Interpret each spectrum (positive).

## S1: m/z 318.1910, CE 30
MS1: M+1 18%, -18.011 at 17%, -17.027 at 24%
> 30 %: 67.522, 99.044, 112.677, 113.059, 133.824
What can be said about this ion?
Ion formula probably C15H28NO6+. (p = 0.79). It comes off at 747 s.
Peaks:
- 113.059 C6H9O2+
- 99.044 C5H7O2+

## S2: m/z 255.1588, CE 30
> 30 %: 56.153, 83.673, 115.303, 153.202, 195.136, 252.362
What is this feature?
Ion formula probably C14H23O4+. This scan alone may not settle the call. Much of the strong signal is not assigned to this ion. The spectrum may be mixed. It comes off at 746 s.

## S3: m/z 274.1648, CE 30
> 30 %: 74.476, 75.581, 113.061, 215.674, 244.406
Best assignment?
Composition C13H24NO5+; not identified further. This scan alone may not settle the call. Much of the strong signal is not assigned to this ion. The spectrum may be mixed. It comes off at 749 s.

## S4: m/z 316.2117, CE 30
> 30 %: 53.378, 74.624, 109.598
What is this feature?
Ion formula probably C16H30NO5+. This scan alone may not settle the call. Much of the strong signal is not assigned to this ion. The spectrum may be mixed. It comes off at 749 s.

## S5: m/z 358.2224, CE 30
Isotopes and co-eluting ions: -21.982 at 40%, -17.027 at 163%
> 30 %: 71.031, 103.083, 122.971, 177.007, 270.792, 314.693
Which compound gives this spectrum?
Ion formula probably C18H32NO6+. Another ion of the same compound would help confirm this. Much of the strong signal is not assigned to this ion. It comes off at 747 s.

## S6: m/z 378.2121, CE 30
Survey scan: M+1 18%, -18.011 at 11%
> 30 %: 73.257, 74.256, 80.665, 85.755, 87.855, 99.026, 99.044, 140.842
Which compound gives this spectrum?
Ion formula probably C17H32NO8+. This scan alone may not settle the call. Much of the strong signal is not assigned to this ion. It comes off at 746 s.

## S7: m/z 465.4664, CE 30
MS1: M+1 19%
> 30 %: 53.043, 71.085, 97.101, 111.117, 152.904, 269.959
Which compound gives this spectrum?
Ion formula probably C31H61O2+. (p = 0.57). It comes off at 746 s.
Candidates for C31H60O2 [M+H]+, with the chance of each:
- heptadecyl (E)-tetradec-9-enoate, CCCCC=CCCCCCCCC(=O)OCCCCCCCCCCCCCCCCC (0.19)
- Annulostygilactone, CCCCCCCCCCCCCCCCCCCCCCCCCCCC1CCC(=O)O1 (0.05)
- 6-hexacosyloxan-2-one, CCCCCCCCCCCCCCCCCCCCCCCCCCC1CCCC(=O)O1 (0.04)
- not listed (0.72)
Peaks:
- 111.117 C8H15+
- 97.101 C7H13+
- 71.085 C5H11+

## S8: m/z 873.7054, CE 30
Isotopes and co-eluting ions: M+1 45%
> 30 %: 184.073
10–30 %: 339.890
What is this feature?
Ion formula probably C49H98N2O8P+. It comes off at 746 s.
Peaks:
- 184.073 C5H15NO4P+

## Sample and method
Organism or sample type: Caenorhabditis elegans
Instrument: Thermo Orbitrap ID-X Tribrid
Study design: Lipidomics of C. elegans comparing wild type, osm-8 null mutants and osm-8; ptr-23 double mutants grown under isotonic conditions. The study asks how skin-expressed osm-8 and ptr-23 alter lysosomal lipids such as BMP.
Method: positive mode lipidomics, C18
Medium: NGM plates with OP50, 51 mM NaCl
Genotype: wild type
Material: whole worms (day 1 adults)
Time: day 1 adult
Dataset: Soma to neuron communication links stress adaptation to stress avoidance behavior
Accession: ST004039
